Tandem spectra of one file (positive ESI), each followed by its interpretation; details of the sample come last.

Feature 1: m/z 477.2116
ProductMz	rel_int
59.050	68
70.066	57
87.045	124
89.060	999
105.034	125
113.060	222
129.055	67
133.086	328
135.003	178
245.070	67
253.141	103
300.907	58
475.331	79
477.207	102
Small ions: 133.086 C6H13O3+, 129.055 C6H9O3+, 113.060 C6H9O2+, 89.060 C4H9O2+, 87.045 C4H7O2+, 70.066 C4H8N+, 59.050 C3H7O+. Possible markers: 133.086 (polyethylene glycol unit), 89.060 (polyethylene glycol unit). No formula scored well. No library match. Eluted at 17.1 min.

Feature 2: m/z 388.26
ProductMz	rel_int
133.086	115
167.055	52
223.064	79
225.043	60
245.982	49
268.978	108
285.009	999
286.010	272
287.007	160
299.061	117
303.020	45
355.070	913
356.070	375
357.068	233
Likely siloxane background ion. Confidence 0.95. Eluted at 17.2 min.

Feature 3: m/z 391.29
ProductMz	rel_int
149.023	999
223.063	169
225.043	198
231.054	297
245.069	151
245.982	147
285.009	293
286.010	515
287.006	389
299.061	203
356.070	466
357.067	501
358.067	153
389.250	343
No formula scored well. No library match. Eluted at 17.0 min.

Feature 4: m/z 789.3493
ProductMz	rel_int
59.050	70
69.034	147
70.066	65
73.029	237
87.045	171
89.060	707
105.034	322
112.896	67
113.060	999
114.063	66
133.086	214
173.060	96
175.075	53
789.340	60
Small ions: 113.060 C6H9O2+, 89.060 C4H9O2+, 87.045 C4H7O2+, 73.029 C3H5O2+, 70.066 C4H8N+, 69.034 C4H5O+, 59.050 C3H7O+. Possible markers: 89.060 (polyethylene glycol unit). No formula scored well. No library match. Eluted at 17.2 min.

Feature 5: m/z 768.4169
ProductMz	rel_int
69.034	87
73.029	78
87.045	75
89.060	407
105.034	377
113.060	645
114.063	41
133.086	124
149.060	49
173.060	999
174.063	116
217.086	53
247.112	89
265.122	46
Small ions: 113.060 C6H9O2+, 89.060 C4H9O2+, 87.045 C4H7O2+, 73.029 C3H5O2+, 69.034 C4H5O+. Possible markers: 89.060 (polyethylene glycol unit). No formula scored well. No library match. Eluted at 17.2 min.

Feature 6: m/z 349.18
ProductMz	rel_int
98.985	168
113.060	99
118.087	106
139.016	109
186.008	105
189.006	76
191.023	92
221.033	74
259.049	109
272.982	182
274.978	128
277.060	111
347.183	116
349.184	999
Small ions: 118.087 C5H12NO2+, 113.060 C6H9O2+. No formula scored well. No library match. Eluted at 17.1 min.

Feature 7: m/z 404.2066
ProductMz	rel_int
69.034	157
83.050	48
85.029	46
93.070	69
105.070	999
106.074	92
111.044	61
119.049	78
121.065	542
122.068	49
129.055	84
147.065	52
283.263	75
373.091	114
Small ions: 129.055 C6H9O3+, 121.065 C8H9O+, 111.044 C6H7O2+, 105.070 C8H9+, 93.070 C7H9+, 69.034 C4H5O+. No formula scored well. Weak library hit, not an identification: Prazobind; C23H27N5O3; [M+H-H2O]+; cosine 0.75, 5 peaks. Eluted at 17.2 min.

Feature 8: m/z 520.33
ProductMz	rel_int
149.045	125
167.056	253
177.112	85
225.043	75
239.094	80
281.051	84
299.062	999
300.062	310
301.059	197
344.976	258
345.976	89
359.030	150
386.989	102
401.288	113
Likely siloxane background ion. Confidence 0.95. Eluted at 17.2 min.

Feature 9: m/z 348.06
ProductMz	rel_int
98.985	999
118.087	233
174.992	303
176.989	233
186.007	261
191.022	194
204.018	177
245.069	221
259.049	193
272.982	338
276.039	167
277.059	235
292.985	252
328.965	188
Small ions: 118.087 C5H12NO2+. No formula scored well. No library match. Eluted at 17.0 min.

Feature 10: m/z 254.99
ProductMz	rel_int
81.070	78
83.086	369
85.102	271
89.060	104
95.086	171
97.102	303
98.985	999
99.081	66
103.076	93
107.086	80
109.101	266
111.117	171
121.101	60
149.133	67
No formula scored well. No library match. Eluted at 17.1 min.

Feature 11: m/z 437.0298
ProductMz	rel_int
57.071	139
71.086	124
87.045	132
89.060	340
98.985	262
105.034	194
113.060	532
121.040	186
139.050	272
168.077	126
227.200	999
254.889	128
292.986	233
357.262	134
Small ions: 139.050 C6H7N2O2+, 113.060 C6H9O2+, 89.060 C4H9O2+, 87.045 C4H7O2+, 71.086 C5H11+. Possible markers: 89.060 (polyethylene glycol unit). No formula scored well. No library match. Eluted at 17.2 min.

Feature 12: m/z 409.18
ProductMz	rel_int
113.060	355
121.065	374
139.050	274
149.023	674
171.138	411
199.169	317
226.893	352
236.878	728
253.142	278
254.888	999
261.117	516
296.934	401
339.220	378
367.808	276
Small ions: 139.050 C6H7N2O2+, 121.065 C8H9O+, 113.060 C6H9O2+. No formula scored well. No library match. Eluted at 17.3 min.

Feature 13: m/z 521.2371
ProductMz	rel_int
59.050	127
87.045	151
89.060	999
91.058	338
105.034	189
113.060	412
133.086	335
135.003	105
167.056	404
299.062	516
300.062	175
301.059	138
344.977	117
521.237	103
Small ions: 133.086 C6H13O3+, 113.060 C6H9O2+, 89.060 C4H9O2+, 87.045 C4H7O2+, 59.050 C3H7O+. Possible markers: 133.086 (polyethylene glycol unit), 89.060 (polyethylene glycol unit). No formula scored well. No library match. Eluted at 17.1 min.

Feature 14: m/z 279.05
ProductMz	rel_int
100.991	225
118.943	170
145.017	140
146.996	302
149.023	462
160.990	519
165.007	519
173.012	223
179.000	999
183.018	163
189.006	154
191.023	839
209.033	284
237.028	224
Reads as calcium adduct ion (CaC7H15N2O7+). Confidence 0.64. Eluted at 17.0 min.

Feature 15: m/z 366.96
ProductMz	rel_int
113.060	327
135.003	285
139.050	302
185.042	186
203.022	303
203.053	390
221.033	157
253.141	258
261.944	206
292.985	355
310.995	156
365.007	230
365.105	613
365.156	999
Small ions: 139.050 C6H7N2O2+, 113.060 C6H9O2+. No formula scored well. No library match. Eluted at 17.1 min.

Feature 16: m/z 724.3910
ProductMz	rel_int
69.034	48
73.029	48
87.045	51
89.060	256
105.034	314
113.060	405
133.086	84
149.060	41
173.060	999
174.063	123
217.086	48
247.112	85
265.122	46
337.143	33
Small ions: 133.086 C6H13O3+, 113.060 C6H9O2+, 89.060 C4H9O2+, 87.045 C4H7O2+. Possible markers: 89.060 (polyethylene glycol unit). No formula scored well. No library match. Eluted at 17.3 min.

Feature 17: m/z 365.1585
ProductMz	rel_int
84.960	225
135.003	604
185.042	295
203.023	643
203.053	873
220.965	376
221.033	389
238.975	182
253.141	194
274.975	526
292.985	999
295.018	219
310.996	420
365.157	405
No formula scored well. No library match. Eluted at 17.0 min.

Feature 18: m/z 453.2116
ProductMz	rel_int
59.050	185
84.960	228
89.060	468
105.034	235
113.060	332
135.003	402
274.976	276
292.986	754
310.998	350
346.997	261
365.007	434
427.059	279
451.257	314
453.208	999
Small ions: 113.060 C6H9O2+, 89.060 C4H9O2+, 59.050 C3H7O+. Possible markers: 89.060 (polyethylene glycol unit). No formula scored well. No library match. Eluted at 17.1 min.

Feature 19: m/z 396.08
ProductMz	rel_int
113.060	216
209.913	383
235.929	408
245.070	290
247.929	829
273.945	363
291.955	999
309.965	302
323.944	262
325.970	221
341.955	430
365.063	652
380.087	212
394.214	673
Likely inorganic or metal-containing ion. Confidence 0.65. Eluted at 17.0 min.

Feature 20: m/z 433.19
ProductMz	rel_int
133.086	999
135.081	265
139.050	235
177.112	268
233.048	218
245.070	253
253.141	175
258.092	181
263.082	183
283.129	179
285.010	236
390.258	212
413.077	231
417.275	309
Small ions: 139.050 C6H7N2O2+, 135.081 C9H11O+, 133.086 C6H13O3+. Possible markers: 133.086 (polyethylene glycol unit). No formula scored well. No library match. Eluted at 17.1 min.

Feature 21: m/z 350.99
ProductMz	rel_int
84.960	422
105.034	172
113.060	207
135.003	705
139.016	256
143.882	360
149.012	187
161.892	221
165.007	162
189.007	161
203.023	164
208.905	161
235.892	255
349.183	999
Small ions: 113.060 C6H9O2+. No formula scored well. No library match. Eluted at 17.1 min.

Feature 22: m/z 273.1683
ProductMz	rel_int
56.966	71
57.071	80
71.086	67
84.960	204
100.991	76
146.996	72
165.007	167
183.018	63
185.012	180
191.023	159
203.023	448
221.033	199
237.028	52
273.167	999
Small ions: 71.086 C5H11+, 57.071 C4H9+. No formula scored well. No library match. Eluted at 17.1 min.

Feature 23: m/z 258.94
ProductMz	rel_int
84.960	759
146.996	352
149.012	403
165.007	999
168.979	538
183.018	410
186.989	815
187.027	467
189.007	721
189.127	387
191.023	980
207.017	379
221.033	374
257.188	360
No formula scored well. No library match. Eluted at 17.0 min.

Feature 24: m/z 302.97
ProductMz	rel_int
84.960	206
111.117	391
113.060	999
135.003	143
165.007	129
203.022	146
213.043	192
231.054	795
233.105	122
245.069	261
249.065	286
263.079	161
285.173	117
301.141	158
No formula scored well. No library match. Eluted at 17.2 min.

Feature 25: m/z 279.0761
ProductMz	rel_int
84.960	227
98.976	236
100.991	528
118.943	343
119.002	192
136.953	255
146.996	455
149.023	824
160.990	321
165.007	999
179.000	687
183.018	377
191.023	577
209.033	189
Reads as calcium adduct ion (CaC10H18NO4Na+). Confidence 0.56. Eluted at 17.1 min.

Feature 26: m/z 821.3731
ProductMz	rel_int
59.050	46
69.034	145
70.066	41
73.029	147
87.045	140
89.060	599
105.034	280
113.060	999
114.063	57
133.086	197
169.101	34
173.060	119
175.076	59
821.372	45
Small ions: 113.060 C6H9O2+, 89.060 C4H9O2+, 87.045 C4H7O2+, 73.029 C3H5O2+, 69.034 C4H5O+. Possible markers: 89.060 (polyethylene glycol unit). No formula scored well. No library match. Eluted at 17.3 min.

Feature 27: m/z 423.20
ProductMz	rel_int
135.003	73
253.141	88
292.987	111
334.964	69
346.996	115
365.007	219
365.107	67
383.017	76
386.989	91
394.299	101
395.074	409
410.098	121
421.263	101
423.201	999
No formula scored well. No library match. Eluted at 17.1 min.

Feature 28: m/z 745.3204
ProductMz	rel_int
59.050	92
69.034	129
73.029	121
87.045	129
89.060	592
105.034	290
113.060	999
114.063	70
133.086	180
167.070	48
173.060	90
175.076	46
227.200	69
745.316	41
Small ions: 133.086 C6H13O3+, 113.060 C6H9O2+, 89.060 C4H9O2+, 87.045 C4H7O2+, 73.029 C3H5O2+, 69.034 C4H5O+, 59.050 C3H7O+. Possible markers: 133.086 (polyethylene glycol unit), 89.060 (polyethylene glycol unit). No formula scored well. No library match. Eluted at 17.2 min.

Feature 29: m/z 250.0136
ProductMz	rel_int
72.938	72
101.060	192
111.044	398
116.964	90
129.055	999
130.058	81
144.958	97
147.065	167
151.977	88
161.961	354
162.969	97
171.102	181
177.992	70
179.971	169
Reads as iron adduct ion (FeC8H10N4O2+). Confidence 0.82. Eluted at 17.2 min.

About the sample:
Source: Theonella swinhoei
Mass spectrometer: Q Exactive
Preparation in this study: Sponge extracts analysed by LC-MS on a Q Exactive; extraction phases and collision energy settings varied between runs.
Project: Theonella swinhoei (white chemotype)
